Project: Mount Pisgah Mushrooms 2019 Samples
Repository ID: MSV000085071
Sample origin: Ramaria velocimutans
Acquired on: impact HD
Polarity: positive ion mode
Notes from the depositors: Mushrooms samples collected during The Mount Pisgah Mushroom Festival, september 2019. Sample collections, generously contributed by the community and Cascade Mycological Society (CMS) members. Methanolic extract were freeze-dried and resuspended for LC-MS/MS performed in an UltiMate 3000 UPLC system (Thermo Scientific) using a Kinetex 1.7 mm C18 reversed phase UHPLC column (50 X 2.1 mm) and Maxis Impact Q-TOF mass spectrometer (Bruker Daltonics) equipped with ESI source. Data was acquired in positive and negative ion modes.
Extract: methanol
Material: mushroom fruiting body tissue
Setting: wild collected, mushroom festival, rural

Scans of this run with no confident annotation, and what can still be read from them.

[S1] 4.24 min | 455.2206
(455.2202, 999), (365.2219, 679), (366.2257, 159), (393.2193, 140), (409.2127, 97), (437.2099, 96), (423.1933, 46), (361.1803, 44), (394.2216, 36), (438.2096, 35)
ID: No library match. Formula: undetermined. Precursor loses H2O to 437.2099, CH2O2 to 409.2127.

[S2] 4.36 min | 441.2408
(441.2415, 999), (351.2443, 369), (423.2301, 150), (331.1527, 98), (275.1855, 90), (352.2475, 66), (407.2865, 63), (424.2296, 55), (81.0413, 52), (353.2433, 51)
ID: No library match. Formula: undetermined. Precursor loses H2O to 423.2301.

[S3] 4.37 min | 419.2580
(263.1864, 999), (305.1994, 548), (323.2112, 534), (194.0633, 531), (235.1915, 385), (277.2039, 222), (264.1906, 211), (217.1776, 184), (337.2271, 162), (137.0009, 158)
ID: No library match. Formula: undetermined.

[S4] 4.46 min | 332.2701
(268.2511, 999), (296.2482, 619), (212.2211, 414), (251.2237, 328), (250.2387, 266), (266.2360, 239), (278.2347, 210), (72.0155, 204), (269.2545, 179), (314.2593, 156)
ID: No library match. Formula: undetermined. Precursor loses H2O to 314.2593, 2 H2O to 296.2482.

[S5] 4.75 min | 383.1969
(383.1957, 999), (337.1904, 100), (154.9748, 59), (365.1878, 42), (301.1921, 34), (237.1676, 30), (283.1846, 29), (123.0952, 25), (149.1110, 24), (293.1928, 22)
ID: Likely formula C22H26N2O4 ([M+H]+, ion C22H27N2O4+).

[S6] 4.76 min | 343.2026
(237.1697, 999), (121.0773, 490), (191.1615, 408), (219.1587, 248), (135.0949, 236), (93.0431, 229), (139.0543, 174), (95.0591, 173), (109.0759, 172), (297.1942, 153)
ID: Tentative composition C20H27N2O3+. Much of the strong signal is not assigned to this ion.

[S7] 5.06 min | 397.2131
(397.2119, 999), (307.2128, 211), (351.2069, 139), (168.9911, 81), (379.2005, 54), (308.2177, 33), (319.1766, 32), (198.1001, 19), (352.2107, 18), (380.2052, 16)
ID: Tentative composition C23H29N2O4+.

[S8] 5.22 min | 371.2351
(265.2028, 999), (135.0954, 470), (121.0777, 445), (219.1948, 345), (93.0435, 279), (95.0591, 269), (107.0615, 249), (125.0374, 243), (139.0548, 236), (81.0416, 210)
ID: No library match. Formula: undetermined.

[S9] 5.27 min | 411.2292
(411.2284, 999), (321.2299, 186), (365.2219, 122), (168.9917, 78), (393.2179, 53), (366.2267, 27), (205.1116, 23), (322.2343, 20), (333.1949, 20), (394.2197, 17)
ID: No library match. Formula: undetermined. Precursor loses H2O to 393.2179, CH2O2 to 365.2219.

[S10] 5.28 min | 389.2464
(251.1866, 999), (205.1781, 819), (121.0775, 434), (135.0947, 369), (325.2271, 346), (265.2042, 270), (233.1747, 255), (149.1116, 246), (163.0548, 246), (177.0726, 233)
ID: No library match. Formula: undetermined.

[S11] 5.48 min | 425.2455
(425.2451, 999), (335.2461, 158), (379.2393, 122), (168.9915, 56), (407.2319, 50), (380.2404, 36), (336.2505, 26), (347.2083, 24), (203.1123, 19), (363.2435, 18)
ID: Tentative composition C25H33N2O4+.

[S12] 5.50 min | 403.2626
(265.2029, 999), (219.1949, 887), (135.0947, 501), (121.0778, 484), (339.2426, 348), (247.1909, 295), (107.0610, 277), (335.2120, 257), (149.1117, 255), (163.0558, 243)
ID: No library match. Formula: undetermined.

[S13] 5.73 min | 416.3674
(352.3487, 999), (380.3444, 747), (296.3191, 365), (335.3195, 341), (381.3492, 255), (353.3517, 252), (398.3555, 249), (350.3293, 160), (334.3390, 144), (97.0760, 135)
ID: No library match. Formula: undetermined. Precursor loses H2O to 398.3555, 2 H2O to 380.3444. By mass alone: 97.0760 C5H9N2+.

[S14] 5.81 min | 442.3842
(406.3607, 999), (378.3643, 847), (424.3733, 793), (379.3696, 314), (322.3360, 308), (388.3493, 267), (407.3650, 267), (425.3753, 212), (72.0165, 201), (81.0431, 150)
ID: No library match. Formula: undetermined. Precursor loses H2O to 424.3733, 2 H2O to 406.3607.

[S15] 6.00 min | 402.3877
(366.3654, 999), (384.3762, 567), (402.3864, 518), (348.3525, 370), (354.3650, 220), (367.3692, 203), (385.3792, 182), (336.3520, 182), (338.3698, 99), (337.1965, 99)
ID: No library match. Formula: undetermined. Precursor loses H2O to 384.3762, 2 H2O to 366.3654.

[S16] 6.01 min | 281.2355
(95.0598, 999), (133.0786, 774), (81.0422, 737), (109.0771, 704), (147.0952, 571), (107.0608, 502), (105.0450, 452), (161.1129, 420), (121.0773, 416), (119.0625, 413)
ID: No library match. Formula: undetermined. By mass alone: 107.0608 C6H7N2+.

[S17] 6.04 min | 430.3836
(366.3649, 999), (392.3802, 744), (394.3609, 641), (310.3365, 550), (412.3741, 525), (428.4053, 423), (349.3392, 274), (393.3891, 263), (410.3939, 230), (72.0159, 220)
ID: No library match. Formula: undetermined. Precursor loses 2 H2O to 394.3609.

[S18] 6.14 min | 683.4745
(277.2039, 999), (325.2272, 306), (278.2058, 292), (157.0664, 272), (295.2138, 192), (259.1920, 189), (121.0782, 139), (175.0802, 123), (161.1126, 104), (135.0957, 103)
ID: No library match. Formula: undetermined.

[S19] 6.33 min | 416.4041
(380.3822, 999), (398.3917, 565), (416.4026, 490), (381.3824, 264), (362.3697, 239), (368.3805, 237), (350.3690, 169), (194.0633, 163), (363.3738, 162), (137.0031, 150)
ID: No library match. Formula: undetermined. Precursor loses H2O to 398.3917, 2 H2O to 380.3822.

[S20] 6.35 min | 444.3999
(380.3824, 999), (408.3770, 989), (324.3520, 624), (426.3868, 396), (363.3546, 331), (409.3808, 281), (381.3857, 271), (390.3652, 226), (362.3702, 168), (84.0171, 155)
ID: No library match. Formula: undetermined. Precursor loses H2O to 426.3868, 2 H2O to 408.3770, CH2O2 + H2O to 380.3824.

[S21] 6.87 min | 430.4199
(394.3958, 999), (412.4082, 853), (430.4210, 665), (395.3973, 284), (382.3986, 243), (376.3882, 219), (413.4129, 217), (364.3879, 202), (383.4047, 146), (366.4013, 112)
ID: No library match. Formula: undetermined. Precursor loses H2O to 412.4082, 3 H2O to 376.3882, CH2O2 + H2O to 366.4013.
